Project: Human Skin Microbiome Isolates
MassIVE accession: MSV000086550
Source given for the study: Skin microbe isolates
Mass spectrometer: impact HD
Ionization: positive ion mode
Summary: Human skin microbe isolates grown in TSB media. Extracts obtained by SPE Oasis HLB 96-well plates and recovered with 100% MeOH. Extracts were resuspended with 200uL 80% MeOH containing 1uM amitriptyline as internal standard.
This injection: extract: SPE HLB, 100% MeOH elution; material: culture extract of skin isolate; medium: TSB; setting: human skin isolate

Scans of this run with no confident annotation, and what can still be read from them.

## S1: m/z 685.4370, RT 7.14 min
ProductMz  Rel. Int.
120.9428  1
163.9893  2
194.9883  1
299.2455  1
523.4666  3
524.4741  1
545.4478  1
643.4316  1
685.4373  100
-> Composition C42H63NaO4P+; not identified further. Another ion of the same compound would help confirm this.

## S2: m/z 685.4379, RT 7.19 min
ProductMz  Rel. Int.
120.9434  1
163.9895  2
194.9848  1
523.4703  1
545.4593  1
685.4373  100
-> Tentative composition C37H67O7P2+. A better scan would help confirm this.

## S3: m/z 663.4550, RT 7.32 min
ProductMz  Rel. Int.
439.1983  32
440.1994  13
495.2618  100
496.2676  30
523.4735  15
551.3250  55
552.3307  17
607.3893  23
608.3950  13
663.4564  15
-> Composition C42H64O4P+; not identified further. A better scan would help confirm this.

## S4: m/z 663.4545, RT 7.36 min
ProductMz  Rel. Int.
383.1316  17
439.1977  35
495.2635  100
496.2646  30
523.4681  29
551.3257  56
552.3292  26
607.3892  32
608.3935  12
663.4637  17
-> Composition C42H64O4P+; not identified further. A better scan would help confirm this.

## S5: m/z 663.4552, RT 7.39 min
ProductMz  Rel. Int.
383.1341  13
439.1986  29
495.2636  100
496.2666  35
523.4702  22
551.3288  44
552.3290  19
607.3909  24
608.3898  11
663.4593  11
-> Composition C42H64O4P+; not identified further. A better scan would help confirm this.

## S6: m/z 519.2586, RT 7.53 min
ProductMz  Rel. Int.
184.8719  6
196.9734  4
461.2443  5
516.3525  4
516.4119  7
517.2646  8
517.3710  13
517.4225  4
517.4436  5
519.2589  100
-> Tentative composition C27H34F3N4O3+. A better scan would help confirm this.

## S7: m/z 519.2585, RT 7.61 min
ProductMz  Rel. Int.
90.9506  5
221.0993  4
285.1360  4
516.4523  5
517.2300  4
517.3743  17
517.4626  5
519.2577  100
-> Tentative composition C27H34F3N4O3+. A better scan would help confirm this.

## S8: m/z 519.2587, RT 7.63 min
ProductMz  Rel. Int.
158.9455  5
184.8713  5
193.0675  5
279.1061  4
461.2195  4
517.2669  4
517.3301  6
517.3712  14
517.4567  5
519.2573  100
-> Tentative composition C27H34F3N4O3+. A better scan would help confirm this.
